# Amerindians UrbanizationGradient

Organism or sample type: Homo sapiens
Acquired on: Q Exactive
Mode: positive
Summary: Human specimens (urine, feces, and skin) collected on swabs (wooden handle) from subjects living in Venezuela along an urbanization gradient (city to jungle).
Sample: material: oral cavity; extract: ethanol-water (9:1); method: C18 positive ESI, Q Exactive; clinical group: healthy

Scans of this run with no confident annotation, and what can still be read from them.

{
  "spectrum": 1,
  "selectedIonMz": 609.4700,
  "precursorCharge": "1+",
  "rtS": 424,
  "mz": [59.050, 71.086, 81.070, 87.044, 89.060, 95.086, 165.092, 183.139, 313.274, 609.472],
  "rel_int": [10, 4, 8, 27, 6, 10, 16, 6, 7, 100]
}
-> Candidate ion formulas, none certain: C34H66NaO7+ 0.12. By mass alone: 165.092 C10H13O2+, 95.086 C7H11+, 89.060 C4H9O2+, 87.044 C4H7O2+, 81.070 C6H9+, 71.086 C5H11+, 59.050 C3H7O+. Possible markers: 89.060 (polyethylene glycol unit).

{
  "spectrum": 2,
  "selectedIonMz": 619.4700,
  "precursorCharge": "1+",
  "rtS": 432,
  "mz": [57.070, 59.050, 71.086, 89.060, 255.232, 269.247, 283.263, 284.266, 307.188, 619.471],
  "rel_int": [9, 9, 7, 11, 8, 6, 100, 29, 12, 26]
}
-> By mass alone: 89.060 C4H9O2+, 71.086 C5H11+, 59.050 C3H7O+, 57.070 C4H9+.

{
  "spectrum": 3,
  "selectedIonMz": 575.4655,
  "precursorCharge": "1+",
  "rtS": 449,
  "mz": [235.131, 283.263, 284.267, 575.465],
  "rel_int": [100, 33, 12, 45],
  "label": ["C12H20NaO3+", "C18H35O2+", "", "C34H64NaO5+ precursor"]
}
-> Ion formula probably C34H64NaO5+. Another ion of the same compound would help confirm this. Estimated probability 0.56.

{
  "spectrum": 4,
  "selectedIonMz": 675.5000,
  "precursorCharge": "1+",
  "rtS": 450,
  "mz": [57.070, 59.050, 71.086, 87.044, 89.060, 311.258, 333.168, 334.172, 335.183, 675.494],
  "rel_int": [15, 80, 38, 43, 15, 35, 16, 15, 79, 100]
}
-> By mass alone: 89.060 C4H9O2+, 87.044 C4H7O2+, 71.086 C5H11+, 59.050 C3H7O+, 57.070 C4H9+. Possible markers: 89.060 (polyethylene glycol unit).

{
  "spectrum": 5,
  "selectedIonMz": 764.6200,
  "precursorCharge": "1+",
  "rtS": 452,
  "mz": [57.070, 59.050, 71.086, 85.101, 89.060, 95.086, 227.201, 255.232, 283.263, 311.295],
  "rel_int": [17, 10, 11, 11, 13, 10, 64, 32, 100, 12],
  "label": ["C4H9+", "C3H7O+", "C5H11+", "C6H13+", "", "C7H11+", "C14H27O2+", "C16H31O2+", "C18H35O2+", "C20H39O2+"]
}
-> Ion formula probably C42H86NO10+. Estimated probability 0.68.
Ranked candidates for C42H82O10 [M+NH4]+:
- CCCCCCCCCCCCCCCC(=O)OCCOCCOCCOCCOCCOCCOCCOC(=O)CCCCCCCCCCC: 0.44
- CCCCCCCCCCCCCC(=O)OCCOCCOCCOCCOCCOCCOCCOC(=O)CCCCCCCCCCCCC (in silico): 0.03
- something else: 0.53

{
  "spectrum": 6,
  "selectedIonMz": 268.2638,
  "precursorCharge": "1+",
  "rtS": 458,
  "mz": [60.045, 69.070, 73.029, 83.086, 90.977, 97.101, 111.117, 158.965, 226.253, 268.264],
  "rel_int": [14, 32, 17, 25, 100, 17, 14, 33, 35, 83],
  "label": ["C2H6NO+", "C5H9+ (loss of C12H25NO)", "", "C6H11+ (loss of C11H23NO)", "", "C7H13+ (loss of C10H21NO)", "C8H15+ (loss of C9H19NO)", "", "C15H32N+ (loss of C2H2O)", "C17H34NO+ precursor"]
}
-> Ion formula probably C17H34NO+. Estimated probability 0.80.
Ranked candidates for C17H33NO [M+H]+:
- N-[(E)-pentadec-2-enyl]acetamide, CCCCCCCCCCCCC=CCNC(C)=O: 0.37
- something else: 0.63

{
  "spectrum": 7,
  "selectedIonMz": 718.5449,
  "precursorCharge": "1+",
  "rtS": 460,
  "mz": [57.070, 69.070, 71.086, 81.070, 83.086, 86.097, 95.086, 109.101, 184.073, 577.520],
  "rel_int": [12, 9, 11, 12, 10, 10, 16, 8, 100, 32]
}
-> By mass alone: 109.101 C8H13+, 95.086 C7H11+, 86.097 C5H12N+, 83.086 C6H11+, 81.070 C6H9+, 71.086 C5H11+, 69.070 C5H9+, 57.070 C4H9+.

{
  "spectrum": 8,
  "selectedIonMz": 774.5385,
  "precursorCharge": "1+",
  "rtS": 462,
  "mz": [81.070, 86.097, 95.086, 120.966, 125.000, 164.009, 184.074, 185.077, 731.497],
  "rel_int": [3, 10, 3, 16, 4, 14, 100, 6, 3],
  "label": ["", "C5H12N+", "", "", "", "C2H8NNaO4P+", "", "", ""]
}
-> Ion formula probably C43H78NNaO7P+. This scan alone may not settle the call. Estimated probability 0.76.

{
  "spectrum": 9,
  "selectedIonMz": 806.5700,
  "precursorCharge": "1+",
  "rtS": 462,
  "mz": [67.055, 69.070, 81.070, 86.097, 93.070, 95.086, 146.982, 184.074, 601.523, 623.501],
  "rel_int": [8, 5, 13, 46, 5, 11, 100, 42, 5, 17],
  "label": ["C5H7+", "C5H9+", "C6H9+", "C5H12N+", "C7H9+", "C7H11+", "C2H5NaO4P+", "", "", ""]
}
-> Likely formula C44H82NO8P ([M+Na]+, ion C44H82NNaO8P+). Estimated probability 0.82.
